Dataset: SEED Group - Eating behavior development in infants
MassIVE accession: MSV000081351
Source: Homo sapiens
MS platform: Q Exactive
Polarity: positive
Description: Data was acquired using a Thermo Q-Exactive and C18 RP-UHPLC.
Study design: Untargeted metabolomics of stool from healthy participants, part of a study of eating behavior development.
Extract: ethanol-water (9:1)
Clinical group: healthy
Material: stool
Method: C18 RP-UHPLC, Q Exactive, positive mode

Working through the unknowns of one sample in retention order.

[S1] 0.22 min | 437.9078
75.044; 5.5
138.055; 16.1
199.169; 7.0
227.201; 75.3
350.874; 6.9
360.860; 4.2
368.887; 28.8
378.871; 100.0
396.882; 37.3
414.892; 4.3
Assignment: Reads as inorganic or metal-containing ion. Estimated probability 0.80.

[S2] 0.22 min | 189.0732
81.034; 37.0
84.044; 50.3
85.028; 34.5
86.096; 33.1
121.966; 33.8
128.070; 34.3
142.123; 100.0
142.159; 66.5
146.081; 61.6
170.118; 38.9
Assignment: Small ions: 84.044 C4H6NO+. No formula scored well. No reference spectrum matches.

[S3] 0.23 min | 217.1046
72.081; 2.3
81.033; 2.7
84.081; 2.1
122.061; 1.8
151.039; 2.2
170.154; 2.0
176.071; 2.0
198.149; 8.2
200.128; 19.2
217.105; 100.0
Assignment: Reads as inorganic or metal-containing ion. A better scan would help confirm this. Estimated probability 0.78.

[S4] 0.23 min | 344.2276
61.029; 28.7 [C2H5O2+]
85.028; 100.0 [C4H5O2+]
89.060; 20.1 [C4H9O2+]
91.039; 65.5 [C3H7O3+]
97.028; 30.5 [C5H5O2+]
127.039; 43.9 [C6H7O3+]
133.086; 13.7
145.049; 55.0 [C6H9O4+ loss of C8H25NO4]
146.053; 12.8
163.060; 37.7 [C6H11O5+ loss of C8H23NO3]
Assignment: Likely formula C14H30O8 ([M+NH4]+, ion C14H34NO8+). Estimated probability 0.86.

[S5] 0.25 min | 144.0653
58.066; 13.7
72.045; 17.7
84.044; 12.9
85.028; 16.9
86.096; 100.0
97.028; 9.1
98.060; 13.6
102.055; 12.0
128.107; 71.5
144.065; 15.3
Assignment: Composition C6H10NO3+; not identified further. May be an in-source fragment. Much of the strong signal is not assigned to this ion.

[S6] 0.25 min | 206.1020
74.060; 72.6 [C3H8NO+ loss of C5H8O4]
74.071; 56.0
86.060; 34.6 [C4H8NO+ loss of C4H8O4]
126.055; 31.6 [C6H8NO2+ loss of C2H8O3]
127.058; 39.3
139.059; 85.0
140.071; 55.5 [C7H10NO2+ loss of CH6O3]
158.081; 37.5 [C7H12NO3+ loss of CH4O2]
188.092; 82.0 [C8H14NO4+ loss of H2O]
206.102; 100.0 [C8H16NO5+ precursor]
Assignment: Composition C8H16NO5+; not identified further. Estimated probability 1.00.

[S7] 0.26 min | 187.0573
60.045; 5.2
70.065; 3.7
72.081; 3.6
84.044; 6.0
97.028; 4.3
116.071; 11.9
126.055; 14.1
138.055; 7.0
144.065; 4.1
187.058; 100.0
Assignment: Small ions: 84.044 C4H6NO+. No formula scored well. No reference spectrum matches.

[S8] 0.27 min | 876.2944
138.055; 14.1 [C7H8NO2+]
203.053; 44.2 [C6H12NaO6+]
208.058; 10.3 [C8H11NNaO4+]
226.069; 28.8 [C8H13NNaO5+]
365.104; 44.8 [C12H22NaO11+]
388.120; 100.0 [C14H23NNaO10+]
406.134; 51.0
550.175; 30.0
730.234; 28.3
876.288; 11.1 [C32H55NNaO25+ precursor]
Assignment: Likely formula C32H55NO25 ([M+Na]+, ion C32H55NNaO25+). Class: Organooxygen compounds. Estimated probability 0.96.
Chance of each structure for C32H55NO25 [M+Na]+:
  Lacto-N-fucopentaose V, CC(=O)NC1C(OC2C(O)C(CO)OC(OC(C(O)CO)C(OC3OC(C)C(O)C(O)C3O)C(O)C=O)C2O)OC(CO)C(O)C1OC1OC(CO)C(O)C(O)C1O: 0.20
  CC(=O)NC1C(OC2C(O)C(CO)OC(OC3C(CO)OC(O)C(O)C3OC3OC(C)C(O)C(O)C3O)C2O)OC(CO)C(O)C1OC1OC(CO)C(O)C(O)C1O: 0.17
  CC(=O)NC1C(OC2C(O)C(CO)OC(OC3C(CO)OC(O)C(O)C3O)C2O)OC(CO)C(OC2OC(C)C(O)C(O)C2O)C1OC1OC(CO)C(O)C(O)C1O: 0.11
  CC(=O)NC1C(OC2C(O)C(CO)OC(OC3C(CO)OC(OC4OC(C)C(O)C(O)C4O)C(O)C3O)C2O)OC(CO)C(O)C1OC1OC(CO)C(O)C(O)C1O: 0.06
  none of these: 0.46

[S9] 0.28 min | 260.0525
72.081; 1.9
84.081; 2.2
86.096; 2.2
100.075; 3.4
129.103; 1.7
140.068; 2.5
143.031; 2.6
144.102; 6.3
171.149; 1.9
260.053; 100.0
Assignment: Reads as inorganic or metal-containing ion. A better scan would help confirm this. Estimated probability 0.78.

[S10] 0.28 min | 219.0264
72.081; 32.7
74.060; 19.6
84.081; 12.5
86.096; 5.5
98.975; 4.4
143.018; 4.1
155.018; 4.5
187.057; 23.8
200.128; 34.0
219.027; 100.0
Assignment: Small ions: 74.060 C3H8NO+. No formula scored well. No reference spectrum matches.

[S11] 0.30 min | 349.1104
75.044; 2.7 [C3H7O2+]
100.076; 2.9
126.055; 3.4
127.037; 4.3 [C4H8NaO3+]
143.031; 4.5 [C4H8NaO4+]
203.053; 12.1 [C6H12NaO6+ loss of C6H10O4]
228.085; 5.1
244.080; 2.7
331.100; 9.4 [C12H20NaO9+ loss of H2O]
349.111; 100.0 [C12H22NaO10+ precursor]
Assignment: Likely formula C12H22O10 ([M+Na]+, ion C12H22NaO10+). Class: Organooxygen compounds. Estimated probability 0.73.
Chance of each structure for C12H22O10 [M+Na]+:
  Neohesperidose, CC1OC(OC2C(O)OC(CO)C(O)C2O)C(O)C(O)C1O: 0.25
  CC1OC(CO)(OC2OC(CO)C(O)C(O)C2O)C(O)C1O: 0.08
  OCC1OC(OC2C(CO)OCC(O)C2O)C(O)C(O)C1O: 0.08
  CC1OC(OC2C(O)C(O)C(O)C(O)C2O)C(O)C(O)C1O: 0.06
  beta-Glcp-(1->3)-Fucp, CC1OC(O)C(O)C(OC2OC(CO)C(O)C(O)C2O)C1O: 0.06
  none of these: 0.47

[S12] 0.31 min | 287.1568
100.076; 72.0 [C5H10NO+ loss of C6H14NNaO4]
102.055; 15.2 [C4H8NO2+ loss of C7H16NNaO3]
125.105; 81.5 [C5H14N2Na+ loss of C6H10O5]
126.055; 36.0 [C6H8NO2+ loss of C5H16NNaO3]
143.031; 64.7 [C4H8NaO4+ loss of C7H16N2O]
167.115; 100.0 [C7H16N2NaO+ loss of C4H8O4]
171.149; 66.4 [C9H19N2O+ loss of C2H5NaO4]
197.126; 18.0 [C8H18N2NaO2+ loss of C3H6O3]
251.137; 24.4
287.158; 79.8 [C11H24N2NaO5+ precursor]
Assignment: Tentative composition C11H24N2NaO5+. This ion alone may not settle the call. Estimated probability 0.64.

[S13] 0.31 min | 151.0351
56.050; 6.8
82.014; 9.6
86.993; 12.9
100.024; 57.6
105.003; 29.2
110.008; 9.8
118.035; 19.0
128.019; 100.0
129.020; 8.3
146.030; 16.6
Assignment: Probably not a sample metabolite as such: magnesium adduct ion, MgC5H7N2O2+. Estimated probability 0.79.

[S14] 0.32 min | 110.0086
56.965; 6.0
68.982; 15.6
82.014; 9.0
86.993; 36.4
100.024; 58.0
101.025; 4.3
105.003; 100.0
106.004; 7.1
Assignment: Probably not a sample metabolite as such: magnesium adduct ion, MgC3H4NO2+. Estimated probability 0.96.

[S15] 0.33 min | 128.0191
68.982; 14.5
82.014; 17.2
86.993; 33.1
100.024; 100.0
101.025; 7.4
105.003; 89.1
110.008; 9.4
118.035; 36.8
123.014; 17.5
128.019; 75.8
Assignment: Probably not a sample metabolite as such: magnesium adduct ion, MgC3H6NO3+. Estimated probability 0.73.
